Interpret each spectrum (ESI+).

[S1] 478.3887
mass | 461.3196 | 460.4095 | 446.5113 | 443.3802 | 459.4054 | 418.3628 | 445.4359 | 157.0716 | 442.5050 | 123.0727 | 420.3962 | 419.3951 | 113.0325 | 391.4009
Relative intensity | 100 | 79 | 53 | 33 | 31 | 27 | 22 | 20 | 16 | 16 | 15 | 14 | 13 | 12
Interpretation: Tentative composition C29H52NO4+. This scan alone may not settle the call. Some main peaks are unassigned, so the spectrum may be mixed. tR 704 s.

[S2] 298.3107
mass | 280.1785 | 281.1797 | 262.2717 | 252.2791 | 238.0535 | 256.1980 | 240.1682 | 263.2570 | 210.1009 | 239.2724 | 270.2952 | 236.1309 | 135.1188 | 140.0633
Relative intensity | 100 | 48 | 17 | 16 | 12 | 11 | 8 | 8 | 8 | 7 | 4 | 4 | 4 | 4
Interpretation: Tentative composition C19H40NO+. Some main peaks are unassigned, so the spectrum may be mixed. tR 715 s.

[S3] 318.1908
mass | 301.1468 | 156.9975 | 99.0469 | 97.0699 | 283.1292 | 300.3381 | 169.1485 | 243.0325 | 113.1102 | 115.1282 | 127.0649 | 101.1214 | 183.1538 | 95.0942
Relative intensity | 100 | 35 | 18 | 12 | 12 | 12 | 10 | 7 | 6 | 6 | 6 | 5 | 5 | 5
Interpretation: The ion is C15H28NO6+. This scan alone may not settle the call. Some main peaks are unassigned, so the spectrum may be mixed. tR 719 s.

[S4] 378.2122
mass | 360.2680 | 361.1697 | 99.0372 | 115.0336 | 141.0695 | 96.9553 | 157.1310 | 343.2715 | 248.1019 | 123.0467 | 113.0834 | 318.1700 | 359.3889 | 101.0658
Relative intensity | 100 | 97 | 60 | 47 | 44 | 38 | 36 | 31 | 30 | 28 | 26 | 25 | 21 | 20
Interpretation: Small ions: 141.0695 C11H9+. tR 720 s.

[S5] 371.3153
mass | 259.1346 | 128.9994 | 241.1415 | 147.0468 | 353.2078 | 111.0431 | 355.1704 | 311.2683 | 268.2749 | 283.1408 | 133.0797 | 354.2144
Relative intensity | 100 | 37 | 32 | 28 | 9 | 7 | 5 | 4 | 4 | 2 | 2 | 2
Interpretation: The ion is C22H43O4+. This scan alone may not settle the call. Some main peaks are unassigned, so the spectrum may be mixed. tR 722 s.

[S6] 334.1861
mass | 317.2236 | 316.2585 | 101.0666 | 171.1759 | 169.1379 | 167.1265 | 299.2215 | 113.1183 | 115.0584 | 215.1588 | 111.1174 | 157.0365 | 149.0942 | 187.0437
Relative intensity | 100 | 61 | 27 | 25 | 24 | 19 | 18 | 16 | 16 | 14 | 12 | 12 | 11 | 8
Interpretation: The ion is C15H28NO7+. This scan alone may not settle the call. Some main peaks are unassigned, so the spectrum may be mixed. tR 723 s.

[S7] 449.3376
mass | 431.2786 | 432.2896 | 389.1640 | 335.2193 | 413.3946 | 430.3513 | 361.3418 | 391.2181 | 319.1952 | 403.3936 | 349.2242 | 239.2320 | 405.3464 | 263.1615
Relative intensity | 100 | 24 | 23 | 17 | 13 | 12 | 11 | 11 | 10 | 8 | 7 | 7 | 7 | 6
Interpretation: Tentative composition C26H45N2O4+. This scan alone may not settle the call. Some main peaks are unassigned, so the spectrum may be mixed. tR 725 s.

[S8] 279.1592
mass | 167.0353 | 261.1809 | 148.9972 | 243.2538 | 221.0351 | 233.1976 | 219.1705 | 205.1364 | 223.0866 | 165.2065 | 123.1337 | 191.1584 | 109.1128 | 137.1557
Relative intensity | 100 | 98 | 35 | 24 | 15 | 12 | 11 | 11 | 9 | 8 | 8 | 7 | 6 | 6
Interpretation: The ion is C16H23O4+. This scan alone may not settle the call. Some main peaks are unassigned, so the spectrum may be mixed. tR 728 s.

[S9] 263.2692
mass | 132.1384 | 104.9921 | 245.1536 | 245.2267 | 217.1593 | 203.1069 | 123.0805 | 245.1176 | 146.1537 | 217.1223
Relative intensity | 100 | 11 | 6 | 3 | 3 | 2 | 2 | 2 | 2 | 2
ann | C7H18NO+ | - | - | - | - | - | - | - | - | -
Interpretation: Tentative composition C14H35N2O2+. tR 737 s.

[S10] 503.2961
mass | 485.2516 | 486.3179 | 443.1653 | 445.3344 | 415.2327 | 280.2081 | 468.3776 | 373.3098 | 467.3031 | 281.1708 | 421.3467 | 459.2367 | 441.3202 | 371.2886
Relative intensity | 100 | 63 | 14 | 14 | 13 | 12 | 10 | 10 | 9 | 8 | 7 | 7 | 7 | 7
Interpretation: Tentative composition C27H44NaO7+. This scan alone may not settle the call. Some main peaks are unassigned, so the spectrum may be mixed. tR 749 s.

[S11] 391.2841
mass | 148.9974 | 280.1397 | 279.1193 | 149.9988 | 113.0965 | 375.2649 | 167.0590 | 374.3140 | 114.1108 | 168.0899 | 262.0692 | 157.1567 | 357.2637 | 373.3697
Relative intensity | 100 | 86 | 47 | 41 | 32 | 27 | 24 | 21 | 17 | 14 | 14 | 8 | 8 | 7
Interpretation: Tentative composition C24H39O4+. Some main peaks are unassigned, so the spectrum may be mixed. tR 759 s.

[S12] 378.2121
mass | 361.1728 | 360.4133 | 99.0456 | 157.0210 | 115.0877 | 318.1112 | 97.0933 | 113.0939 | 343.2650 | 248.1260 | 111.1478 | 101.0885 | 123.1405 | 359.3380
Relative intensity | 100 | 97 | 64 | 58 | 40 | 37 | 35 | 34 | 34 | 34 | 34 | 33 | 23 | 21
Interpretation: Tentative composition C17H32NO8+. This scan alone may not settle the call. Some main peaks are unassigned, so the spectrum may be mixed. tR 761 s.

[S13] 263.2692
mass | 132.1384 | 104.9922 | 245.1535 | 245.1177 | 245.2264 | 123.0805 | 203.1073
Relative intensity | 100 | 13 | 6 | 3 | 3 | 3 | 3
ann | C7H18NO+ | - | - | - | - | - | -
Interpretation: Tentative composition C14H35N2O2+. tR 763 s.

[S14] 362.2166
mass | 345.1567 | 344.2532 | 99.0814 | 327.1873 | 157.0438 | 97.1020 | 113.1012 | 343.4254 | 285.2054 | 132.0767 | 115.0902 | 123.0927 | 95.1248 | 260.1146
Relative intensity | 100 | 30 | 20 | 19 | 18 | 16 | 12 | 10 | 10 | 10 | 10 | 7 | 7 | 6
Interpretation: The ion is C17H32NO7+. This scan alone may not settle the call. Some main peaks are unassigned, so the spectrum may be mixed. tR 766 s.

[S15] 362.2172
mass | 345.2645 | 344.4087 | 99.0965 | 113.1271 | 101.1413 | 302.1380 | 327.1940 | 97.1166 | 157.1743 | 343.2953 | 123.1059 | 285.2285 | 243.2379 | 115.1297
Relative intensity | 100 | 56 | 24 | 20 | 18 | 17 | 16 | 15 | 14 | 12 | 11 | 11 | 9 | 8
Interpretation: The ion is C17H32NO7+. This scan alone may not settle the call. Some main peaks are unassigned, so the spectrum may be mixed. tR 798 s.

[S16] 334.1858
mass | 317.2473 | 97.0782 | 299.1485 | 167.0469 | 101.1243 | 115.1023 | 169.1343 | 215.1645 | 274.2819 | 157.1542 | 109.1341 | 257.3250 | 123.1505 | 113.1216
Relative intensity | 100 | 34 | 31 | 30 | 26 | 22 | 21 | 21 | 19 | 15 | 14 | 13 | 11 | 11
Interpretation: Neutral losses: H2O + NH3 to 299.1485. Small ions: 169.1343 C9H17N2O+. tR 811 s.

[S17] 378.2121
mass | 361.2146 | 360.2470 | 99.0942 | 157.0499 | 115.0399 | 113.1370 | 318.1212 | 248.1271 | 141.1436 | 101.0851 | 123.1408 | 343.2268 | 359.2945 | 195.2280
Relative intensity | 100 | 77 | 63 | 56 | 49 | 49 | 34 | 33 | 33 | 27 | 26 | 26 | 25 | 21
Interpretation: Tentative composition C17H32NO8+. This scan alone may not settle the call. Some main peaks are unassigned, so the spectrum may be mixed. tR 811 s.

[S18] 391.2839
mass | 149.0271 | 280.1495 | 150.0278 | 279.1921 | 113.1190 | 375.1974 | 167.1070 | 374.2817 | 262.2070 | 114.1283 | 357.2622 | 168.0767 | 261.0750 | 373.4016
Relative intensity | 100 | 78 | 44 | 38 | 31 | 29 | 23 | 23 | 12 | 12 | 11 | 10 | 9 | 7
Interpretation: Tentative composition C24H39O4+. Some main peaks are unassigned, so the spectrum may be mixed. tR 812 s.

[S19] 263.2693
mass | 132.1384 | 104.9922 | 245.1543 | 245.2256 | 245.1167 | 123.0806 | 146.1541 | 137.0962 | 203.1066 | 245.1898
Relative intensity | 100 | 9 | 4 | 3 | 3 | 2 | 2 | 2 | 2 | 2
ann | C7H18NO+ | - | - | - | - | - | - | - | - | -
Interpretation: Tentative composition C14H35N2O2+. tR 816 s.

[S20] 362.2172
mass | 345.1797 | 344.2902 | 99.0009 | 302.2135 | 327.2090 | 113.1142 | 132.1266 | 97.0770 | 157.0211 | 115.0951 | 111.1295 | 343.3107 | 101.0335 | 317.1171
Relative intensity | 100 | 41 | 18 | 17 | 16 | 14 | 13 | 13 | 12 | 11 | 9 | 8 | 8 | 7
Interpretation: The ion is C17H32NO7+. This scan alone may not settle the call. tR 827 s.

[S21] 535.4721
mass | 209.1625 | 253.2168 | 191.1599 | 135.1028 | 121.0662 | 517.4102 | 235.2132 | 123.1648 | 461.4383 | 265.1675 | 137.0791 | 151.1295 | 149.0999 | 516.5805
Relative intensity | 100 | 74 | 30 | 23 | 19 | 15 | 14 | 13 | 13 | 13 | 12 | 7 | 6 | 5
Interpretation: The ion is C34H63O4+. This scan alone may not settle the call. tR 832 s.

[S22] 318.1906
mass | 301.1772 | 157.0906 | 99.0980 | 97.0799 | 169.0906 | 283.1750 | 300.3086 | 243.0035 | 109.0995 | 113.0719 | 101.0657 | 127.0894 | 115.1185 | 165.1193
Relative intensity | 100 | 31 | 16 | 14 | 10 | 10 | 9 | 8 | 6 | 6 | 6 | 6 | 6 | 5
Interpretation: The ion is C15H28NO6+. This scan alone may not settle the call. Some main peaks are unassigned, so the spectrum may be mixed. tR 838 s.

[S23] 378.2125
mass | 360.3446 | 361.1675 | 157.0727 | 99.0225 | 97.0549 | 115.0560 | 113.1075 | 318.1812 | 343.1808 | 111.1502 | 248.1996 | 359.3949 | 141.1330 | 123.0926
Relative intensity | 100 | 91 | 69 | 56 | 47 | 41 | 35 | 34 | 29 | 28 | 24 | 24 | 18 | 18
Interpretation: Small ions: 113.1075 C6H13N2+. tR 855 s.

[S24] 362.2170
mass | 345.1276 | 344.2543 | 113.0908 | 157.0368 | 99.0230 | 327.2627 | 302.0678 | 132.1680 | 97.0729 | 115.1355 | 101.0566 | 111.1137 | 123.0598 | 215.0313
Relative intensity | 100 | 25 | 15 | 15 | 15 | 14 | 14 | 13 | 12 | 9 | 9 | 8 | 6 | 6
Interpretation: The ion is C17H32NO7+. This scan alone may not settle the call. Some main peaks are unassigned, so the spectrum may be mixed. tR 858 s.

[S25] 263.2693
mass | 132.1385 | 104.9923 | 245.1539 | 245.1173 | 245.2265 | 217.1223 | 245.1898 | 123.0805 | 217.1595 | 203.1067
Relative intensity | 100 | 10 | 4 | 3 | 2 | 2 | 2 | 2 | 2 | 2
ann | C7H18NO+ | - | - | - | - | - | - | - | - | -
Interpretation: Tentative composition C14H35N2O2+. tR 860 s.

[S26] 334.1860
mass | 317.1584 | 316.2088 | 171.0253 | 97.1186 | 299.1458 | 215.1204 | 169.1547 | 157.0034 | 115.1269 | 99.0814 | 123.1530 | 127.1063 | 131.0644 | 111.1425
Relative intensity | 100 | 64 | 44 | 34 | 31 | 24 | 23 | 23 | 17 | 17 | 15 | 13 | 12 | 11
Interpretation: No confident match or formula. tR 865 s.

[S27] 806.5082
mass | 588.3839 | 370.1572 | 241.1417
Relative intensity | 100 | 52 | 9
ann | - | C26H21NNa+ | C11H22NaO4+
Interpretation: Likely formula C48H69N3O6 ([M+Na]+, ion C48H69N3NaO6+). Likely class: Benzene and substituted derivatives. This scan alone may not settle the call. tR 869 s.
Possible structures for C48H69N3O6 [M+Na]+ (probability): Irganox 3114, CC(C)(C)c1cc(Cn2c(=O)n(Cc3cc(C(C)(C)C)c(O)c(C(C)(C)C)c3)c(=O)n(Cc3cc(C(C)(C)C)c(O)c(C(C)(C)C)c3)c2=O)cc(C(C)(C)C)c1O (0.30); none of these (0.70)

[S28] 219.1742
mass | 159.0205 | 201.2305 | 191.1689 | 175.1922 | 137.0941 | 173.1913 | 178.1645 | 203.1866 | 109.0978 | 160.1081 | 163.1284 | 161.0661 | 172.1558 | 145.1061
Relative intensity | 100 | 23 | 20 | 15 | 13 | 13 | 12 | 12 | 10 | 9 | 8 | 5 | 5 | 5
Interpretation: Tentative composition C15H23O+. This scan alone may not settle the call. Some main peaks are unassigned, so the spectrum may be mixed. tR 878 s.

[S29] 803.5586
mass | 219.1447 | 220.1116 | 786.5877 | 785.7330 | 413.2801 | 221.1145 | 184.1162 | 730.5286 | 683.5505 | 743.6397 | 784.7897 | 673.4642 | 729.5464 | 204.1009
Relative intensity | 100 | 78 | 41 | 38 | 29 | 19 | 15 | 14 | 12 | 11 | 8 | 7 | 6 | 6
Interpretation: [M+NH4]+ of C48H69N3O6; a weak lead is Irganox 3114, CC(C)(C)c1cc(Cn2c(=O)n(Cc3cc(C(C)(C)C)c(O)c(C(C)(C)C)c3)c(=O)n(Cc3cc(C(C)(C)C)c(O)c(C(C)(C)C)c3)c2=O)cc(C(C)(C)C)c1O or something close to it. What was isolated is the M+2 isotope of that ion. tR 879 s.

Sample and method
Acquired on: LTQ Velos ETD
This injection: method: LC-MS/MS lipidomics positive mode; run type: pooled QC
Study: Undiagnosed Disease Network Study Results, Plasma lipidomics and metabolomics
